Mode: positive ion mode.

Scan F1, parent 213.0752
85.0647|0.16 C5H9O+
88.0756|0.13
93.0698|0.19 C7H9+
95.0490|0.17 C6H7O+
95.0854|0.22 C7H11+
98.0599|0.13
101.0233|0.09 C4H5O3+
107.0490|0.48 C7H7O+
107.0854|0.14 C8H11+
109.0647|0.16 C7H9O+
110.0599|0.28
116.0705|0.28
123.0442|0.10 C7H7O2+ loss of C3H6O3
129.0548|0.10 C6H9O3+ loss of C4H4O2
135.0442|0.18 C8H7O2+ loss of C2H6O3
135.0804|0.44 C9H11O+ loss of CH2O4
140.0468|0.71
149.0958|0.14
153.0910|0.35
155.0701|1.00 C8H11O3+ loss of C2H2O2
156.0736|0.11
163.0387|0.78 C9H7O3+ loss of CH6O2
164.0426|0.10
167.0702|0.25 C9H11O3+ loss of CH2O2
167.1064|0.10
195.0652|0.09 C10H11O4+ loss of H2O
195.1015|0.14
213.0757|0.14 C10H13O5+ precursor
Identity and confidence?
Tentatively Danielone, COc1cc(C(=O)CO)cc(OC)c1O (C10H12O5, [M+H]+). It comes off at 90 s.
Ranked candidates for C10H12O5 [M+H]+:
Danielone, COc1cc(C(=O)CO)cc(OC)c1O 64%
other 36%

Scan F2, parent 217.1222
67.0545|0.24 C5H7+
81.0699|0.22 C6H9+
95.0852|0.09 C7H11+
109.0649|0.19 C7H9O+
109.1011|0.68 C8H13+
111.0439|0.14 C6H7O2+
119.0854|0.09 C9H11+ loss of C5H6O2
121.0648|0.38 C8H9O+ loss of C6H8O
127.0753|0.12 C7H11O2+ loss of C7H6
131.0857|0.12 C10H11+ loss of C4H6O2
137.0963|0.13 C9H13O+ loss of C5H4O
155.0704|0.21
155.1065|0.41
157.1009|0.13 C12H13+ loss of C2H4O2
159.0803|0.15 C11H11O+ loss of C3H6O
171.1166|0.13 C13H15+ loss of CH2O2
172.9525|0.14
173.0833|0.17
173.1171|1.00
174.0700|0.11
175.1142|0.09
176.9719|0.23
189.0909|0.46 C12H13O2+ loss of C2H4
194.9433|0.31
199.1117|0.25 C14H15O+ loss of H2O
201.0939|0.19
201.1149|0.12
217.1252|0.35
Which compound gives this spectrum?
Tentative composition C14H17O2+. It comes off at 142 s.

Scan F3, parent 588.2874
85.0284|0.15 C4H5O2+
106.0298|0.08
121.1025|0.10 C9H13+
124.0391|0.13
129.0560|0.08 C6H9O3+
137.0595|0.14 C8H9O2+
149.0602|0.11 C9H9O2+
161.0616|0.11
163.1116|0.26 C11H15O+
167.0705|0.21 C9H11O3+
181.0495|1.00 C9H9O4+
181.1221|0.50 C11H17O2+
182.0556|0.10
189.1148|0.08
191.1066|0.16 C12H15O2+
207.1046|0.12
209.1202|0.27
227.1275|0.83 C12H19O4+
228.1342|0.13
241.0893|0.10
245.1379|0.51 C12H21O5+
246.1456|0.09
249.1115|0.24 C14H17O4+
263.1483|0.50 C12H23O6+
268.0852|0.08
273.1111|0.54 C16H17O4+
274.1147|0.11
447.3441|0.12
What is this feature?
Ion formula C24H46NO15+; adduct and structure open. A better scan would help confirm this. It comes off at 125 s.

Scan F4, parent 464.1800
69.0342|0.05 C4H5O+
73.0292|0.04
85.0284|0.59 C4H5O2+
97.0284|0.23 C5H5O2+
99.0439|0.14 C5H7O2+
103.0389|0.75 C4H7O3+
109.0284|0.15 C6H5O2+
127.0390|1.00 C6H7O3+
128.0425|0.06
145.0495|0.68 C6H9O4+
146.0550|0.04
163.0600|0.26 C6H11O5+
169.0500|0.07 C8H9O4+
187.0605|0.08 C8H11O5+
203.0729|0.04
205.0503|0.22 C11H9O4+
205.0731|0.05
206.0537|0.04
207.0657|0.19 C11H11O4+
231.0649|0.14 C13H11O4+
232.0717|0.04
247.0809|0.08 C10H15O7+
249.0749|0.19 C13H13O5+
267.0875|0.05 C13H15O6+
271.0804|0.08 C12H15O7+
289.0955|0.04
307.1072|0.04
447.3458|0.07
Annotation?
Tentatively COc1cc(OC2OC(COC(=O)CC(C)(O)CC(=O)O)C(O)C(O)C2O)ccc1O or a related isomer (C19H26O12, [M+NH4]+). It comes off at 94 s.
Ranked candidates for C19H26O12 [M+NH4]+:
COc1cc(OC2OC(COC(=O)CC(C)(O)CC(=O)O)C(O)C(O)C2O)ccc1O 28%
other 72%

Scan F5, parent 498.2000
152.0340|0.07 C7H6NO3+
153.0545|0.04
155.0700|0.04
170.0447|0.03
181.0494|1.00 C9H9O4+
182.0528|0.13
185.0808|0.11 C9H13O4+
199.0600|0.09 C9H11O5+
325.0905|0.07 C15H17O8+
343.1017|0.06 C15H19O9+
Which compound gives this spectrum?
Tentatively COc1cc(C(=O)OCC2OC(OCCc3ccc(O)cc3)C(O)C(O)C2O)cc(OC)c1O or a related isomer (C23H28O11, [M+NH4]+). It comes off at 151 s.
Ranked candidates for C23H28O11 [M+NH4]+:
COc1cc(C(=O)OCC2OC(Oc3cc(C)c(O)cc3C)C(O)C(O)C2O)cc(OC)c1O 7%
COc1cc(C(=O)OCC2OC(OCCc3ccc(O)cc3)C(O)C(O)C2O)cc(OC)c1O 3%
other 90%

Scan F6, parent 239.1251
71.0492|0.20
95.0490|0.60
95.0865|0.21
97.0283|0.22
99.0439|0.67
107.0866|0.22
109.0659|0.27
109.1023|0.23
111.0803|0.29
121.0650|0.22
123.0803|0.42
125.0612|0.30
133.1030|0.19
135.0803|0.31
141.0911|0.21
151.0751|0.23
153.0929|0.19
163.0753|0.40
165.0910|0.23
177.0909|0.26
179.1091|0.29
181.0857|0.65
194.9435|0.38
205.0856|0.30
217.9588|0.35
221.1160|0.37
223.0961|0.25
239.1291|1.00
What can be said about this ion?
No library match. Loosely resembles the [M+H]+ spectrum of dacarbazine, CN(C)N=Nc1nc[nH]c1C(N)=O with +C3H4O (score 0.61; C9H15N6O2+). Tentative formulas, best first: C13H19O4+ (score 0.66, explains 85%). Top candidate: [M+H]+ of C13H18O4. If C13H19O4+: fragments: 223.0961 C12H15O4+, 221.1160 C13H17O3+, 205.0856 C12H13O3+, 181.0857 C10H13O3+, 177.0909 C11H13O2+, 165.0910 C10H13O2+, 163.0753 C10H11O2+, 151.0751 C9H11O2+, 141.0911 C8H13O2+, 135.0803 C9H11O+, 125.0612 C7H9O2+, 121.0650 C8H9O+, 111.0803 C7H11O+, 109.1023 C8H13+, 109.0659 C7H9O+, 107.0866 C8H11+, 99.0439 C5H7O2+, 97.0283 C5H5O2+, 95.0865 C7H11+, 95.0490 C6H7O+, 71.0492 C4H7O+. Losses from the precursor: H2O to 221.1160. It comes off at 103 s.

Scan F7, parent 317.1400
95.0490|0.32 C6H7O+
99.0439|0.49 C5H7O2+
109.0648|0.16 C7H9O+
121.0648|0.16 C8H9O+
123.0441|0.23 C7H7O2+
123.0804|0.19
125.0597|0.17 C7H9O2+
137.0598|1.00 C8H9O2+
139.0753|0.15 C8H11O2+
147.0460|0.15
147.0809|0.12 C10H11O+
149.0597|0.37 C9H9O2+
151.0392|0.13 C8H7O3+
151.0754|0.88 C9H11O2+
153.0907|0.24 C9H13O2+
165.0908|0.14 C10H13O2+
167.0723|0.18
175.0753|0.54 C11H11O2+
181.0496|0.24 C9H9O4+
183.1016|0.38 C10H15O3+
225.1147|0.13
241.0853|0.12 C15H13O3+ loss of C3H8O2
247.1319|0.13 C15H19O3+ loss of C3H2O2
265.1429|0.41
271.0961|0.35 C16H15O4+ loss of C2H6O
273.1111|0.15 C16H17O4+ loss of C2H4O
281.1423|0.19
283.1530|0.34
Best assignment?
C18H21O5+; most likely C18H20O5 as [M+H]+. No structure assigned. It comes off at 132 s.

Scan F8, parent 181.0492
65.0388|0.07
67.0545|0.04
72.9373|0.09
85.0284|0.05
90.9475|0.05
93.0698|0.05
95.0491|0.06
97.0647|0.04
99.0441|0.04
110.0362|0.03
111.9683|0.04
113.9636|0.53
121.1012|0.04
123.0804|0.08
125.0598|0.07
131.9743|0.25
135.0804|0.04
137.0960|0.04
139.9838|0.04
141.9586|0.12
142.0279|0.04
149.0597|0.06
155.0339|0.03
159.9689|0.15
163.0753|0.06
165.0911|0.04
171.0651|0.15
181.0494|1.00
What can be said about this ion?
Ion formula C9H9O4+; adduct and structure open. May be an in-source fragment. Much of the strong signal is not assigned to this ion. It comes off at 116 s.

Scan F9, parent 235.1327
55.9348|0.13
67.0545|0.09 C5H7+
79.0543|0.09 C6H7+
81.0699|0.19 C6H9+
93.0698|0.16 C7H9+
95.0490|0.10 C6H7O+
99.0439|0.13 C5H7O2+
105.0701|0.10 C8H9+
109.0647|0.26 C7H9O+
109.1012|0.25 C8H13+
121.0648|0.55 C8H9O+
127.0752|0.12 C7H11O2+
135.0803|0.16 C9H11O+
147.1169|0.11 C11H15+ loss of C3H4O3
155.1065|0.35 C9H15O2+ loss of C5H4O
157.1011|0.15 C12H13+ loss of C2H6O3
171.1168|0.14 C13H15+ loss of CH2O2 + H2O
173.1172|1.00
175.0758|0.17 C11H11O2+ loss of C3H8O
175.1115|0.27 C12H15O+ loss of C2H4O2
183.9122|0.10
189.1273|0.17 C13H17O+ loss of CH2O2
199.1117|0.27 C14H15O+ loss of 2 H2O
213.9225|0.38
217.1223|0.47 C14H17O2+ loss of H2O
218.1270|0.11
219.1044|0.10
235.1320|0.27 C14H19O3+ precursor
What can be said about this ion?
Ion formula C14H19O3+; adduct and structure open. It comes off at 141 s.

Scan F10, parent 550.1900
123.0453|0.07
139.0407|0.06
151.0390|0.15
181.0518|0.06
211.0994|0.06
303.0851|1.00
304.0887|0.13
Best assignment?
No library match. Tentative formulas, best first: C26H32NO12+ (score 0.32, explains 91%). It comes off at 91 s.

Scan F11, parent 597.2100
85.0283|0.06 C4H5O2+
107.0490|0.06 C7H7O+
127.0392|0.07 C6H7O3+
137.0597|0.09 C8H9O2+
151.0390|0.10 C8H7O3+
155.0703|0.05 C8H11O3+
167.0701|0.48 C9H11O3+
168.0759|0.05
175.0751|0.11 C11H11O2+
181.0494|1.00 C9H9O4+
181.0882|0.08
182.0530|0.08
187.0755|0.09 C12H11O2+
191.0733|0.07
205.0886|0.05
219.1044|0.04
221.0802|0.06 C12H13O4+
233.0802|0.52 C13H13O4+
234.0838|0.08
263.0906|0.16 C14H15O5+
346.1459|0.04
347.1478|0.19 C19H23O6+
387.1432|0.06 C21H23O7+
399.1435|0.07 C22H23O7+
417.1539|0.26 C22H25O8+
418.1662|0.07
421.1852|0.07 C22H29O8+
447.3547|0.04
Best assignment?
Tentatively COc1cc(C(=O)C2COC(c3cc(OC)c(OC4OC(CO)C(O)C(O)C4O)c(OC)c3)C2CO)cc(OC)c1O or a related isomer (C28H36O14, [M+H]+). It comes off at 147 s.

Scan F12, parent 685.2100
71.0499|0.07 C4H7O+
85.0285|0.15 C4H5O2+
129.0553|0.03
137.0597|0.25 C8H9O2+
151.0755|0.18 C9H11O2+
161.0615|0.05
163.0750|0.57 C10H11O2+
175.0366|0.39 C8H8NaO3+
175.0778|0.06
176.0416|0.04
177.0909|1.00 C11H13O2+
181.0495|0.25 C9H9O4+
189.0908|0.08 C12H13O2+
195.1036|0.04
205.0471|0.19 C9H10NaO4+
219.1012|0.07
221.1168|0.23
255.1039|0.03
287.1263|0.14
311.1315|0.06 C12H23O9+
313.1425|0.11
331.1534|0.34
343.1604|0.05 C13H27O10+
447.3558|0.04
685.2097|0.41 C32H38NaO15+ precursor
What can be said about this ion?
C32H38NaO15+; most likely C32H38O15 as [M+Na]+. No structure assigned. Another ion of the same compound would help confirm this. It comes off at 149 s.

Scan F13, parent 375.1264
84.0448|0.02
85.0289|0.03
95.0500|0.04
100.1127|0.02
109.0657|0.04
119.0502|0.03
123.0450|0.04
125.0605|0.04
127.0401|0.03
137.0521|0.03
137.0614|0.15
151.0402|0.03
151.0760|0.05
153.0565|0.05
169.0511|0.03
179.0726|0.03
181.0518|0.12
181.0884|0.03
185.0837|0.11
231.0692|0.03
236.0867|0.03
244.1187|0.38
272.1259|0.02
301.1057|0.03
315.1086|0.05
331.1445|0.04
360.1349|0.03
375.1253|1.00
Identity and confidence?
Tentative composition C14H24NaO10+. Another ion of the same compound would help confirm this. It comes off at 98 s.

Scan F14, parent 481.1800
137.0598|1.00 C8H9O2+
138.0631|0.10
167.0705|0.03
265.0851|0.15 C17H13O3+
266.0879|0.03
285.1112|0.08 C17H17O4+
297.1107|0.17 C18H17O4+
298.1151|0.05
315.1213|0.15 C18H19O5+
421.1472|0.04
Annotation?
Tentative composition C27H29O8+. A better scan would help confirm this. It comes off at 127 s.

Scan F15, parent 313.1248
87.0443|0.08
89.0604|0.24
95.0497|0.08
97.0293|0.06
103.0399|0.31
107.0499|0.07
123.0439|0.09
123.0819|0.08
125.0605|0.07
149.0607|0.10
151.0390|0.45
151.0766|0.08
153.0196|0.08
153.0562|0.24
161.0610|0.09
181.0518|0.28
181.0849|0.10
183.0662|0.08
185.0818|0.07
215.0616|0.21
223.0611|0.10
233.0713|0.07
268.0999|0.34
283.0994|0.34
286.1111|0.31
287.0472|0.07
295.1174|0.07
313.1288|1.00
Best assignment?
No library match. No confident formula. Losses from the precursor: C5H8O4 to 181.0849. By mass alone: 89.0604 C4H9O2+, 87.0443 C4H7O2+. It comes off at 93 s.

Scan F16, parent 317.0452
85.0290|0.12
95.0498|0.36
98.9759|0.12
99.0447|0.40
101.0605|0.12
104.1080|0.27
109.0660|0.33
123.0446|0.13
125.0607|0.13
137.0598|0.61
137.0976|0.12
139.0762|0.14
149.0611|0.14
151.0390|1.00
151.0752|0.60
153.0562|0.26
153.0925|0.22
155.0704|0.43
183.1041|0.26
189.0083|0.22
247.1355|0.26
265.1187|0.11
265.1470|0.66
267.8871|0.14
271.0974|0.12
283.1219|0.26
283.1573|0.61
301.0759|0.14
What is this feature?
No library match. No confident formula. By mass alone: 153.0925 C9H13O2+, 137.0976 C9H13O+, 109.0660 C7H9O+, 104.1080 C5H14NO+, 85.0290 C4H5O2+. It comes off at 114 s.

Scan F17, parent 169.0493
72.0446|0.03
79.0543|0.03
81.0336|0.06 C5H5O+ loss of C3H4O3
81.0700|0.09 C6H9+ loss of C2O4
89.0709|0.05
95.0490|0.03
95.0855|0.10
99.0438|0.05 C5H7O2+ loss of C3H2O2
107.0854|0.05
107.9598|0.04
109.0284|0.33 C6H5O2+ loss of C2H4O2
109.0647|0.12
111.0077|0.03
111.0440|0.15 C6H7O2+ loss of C2H2O2
123.0803|0.14
125.0596|0.04
126.0312|0.20
127.0393|0.08 C6H7O3+ loss of C2H2O
128.9710|0.03
139.0390|0.14 C7H7O3+ loss of CH2O
141.0547|1.00 C7H9O3+ loss of CO
141.0909|0.16
142.0581|0.09
146.9818|0.07
151.0752|0.06
154.0259|0.06
155.0338|0.31 C7H7O4+ loss of CH2
169.0494|0.59 C8H9O4+ precursor
Annotation?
C8H9O4+; most likely C8H8O4 as [M+H]+. No structure assigned. It comes off at 97 s.
Ranked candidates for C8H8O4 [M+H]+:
(2-hydroxy-4-methoxyphenyl) formate, COc1ccc(OC=O)c(O)c1 5%
(3-hydroxy-4-methoxyphenyl) formate, COc1ccc(OC=O)cc1O 5%
(4-methoxy-6-oxocyclohexa-1,3-dien-1-yl) formate, COC1=CC=C(OC=O)C(=O)C1 4%
other 86%

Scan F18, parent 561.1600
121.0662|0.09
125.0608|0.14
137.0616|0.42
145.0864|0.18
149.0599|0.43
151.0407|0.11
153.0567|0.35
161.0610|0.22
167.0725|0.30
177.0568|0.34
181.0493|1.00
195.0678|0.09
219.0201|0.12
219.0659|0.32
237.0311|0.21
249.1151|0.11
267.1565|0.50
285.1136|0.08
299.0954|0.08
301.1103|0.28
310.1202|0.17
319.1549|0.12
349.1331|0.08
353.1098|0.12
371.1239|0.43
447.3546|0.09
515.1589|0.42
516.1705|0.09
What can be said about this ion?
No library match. No confident formula. By mass alone: 125.0608 C7H9O2+. It comes off at 150 s.

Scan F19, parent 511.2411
71.0498|0.12 C4H7O+
81.0700|0.28 C6H9+
85.0283|0.33 C4H5O2+
97.0292|0.08 C5H5O2+
99.0449|0.08 C5H7O2+
103.0389|0.32 C4H7O3+
107.0866|0.09 C8H11+
109.0294|0.12 C6H5O2+
109.1024|0.11 C8H13+
111.1174|0.04
123.1183|0.14 C9H15+
127.0389|0.49 C6H7O3+
137.0613|0.09
139.1132|0.09 C9H15O+
145.0493|0.25 C6H9O4+
145.0876|0.11
151.1117|0.34 C10H15O+
157.1227|0.18 C9H17O2+
163.0600|0.18 C6H11O5+
167.0703|0.28 C9H11O3+
169.1222|0.41 C10H17O2+
170.1279|0.03
181.0494|0.34 C9H9O4+
187.1328|1.00 C10H19O3+
188.1391|0.09
271.1194|0.08 C13H19O6+
447.3555|0.10
448.3589|0.04
What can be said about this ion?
Tentative composition C22H39O13+. It comes off at 126 s.

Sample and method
Species: Homo sapiens
MS platform: Q Exactive
Preparation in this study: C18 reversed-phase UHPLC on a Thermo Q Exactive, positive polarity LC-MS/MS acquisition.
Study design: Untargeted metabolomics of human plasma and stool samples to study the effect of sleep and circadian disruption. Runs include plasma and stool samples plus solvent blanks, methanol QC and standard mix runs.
Sample: material: feces; method: C18 RP-UHPLC, positive mode, Q Exactive
Study: ONR HumanStudy
Tags: Sleep
Repository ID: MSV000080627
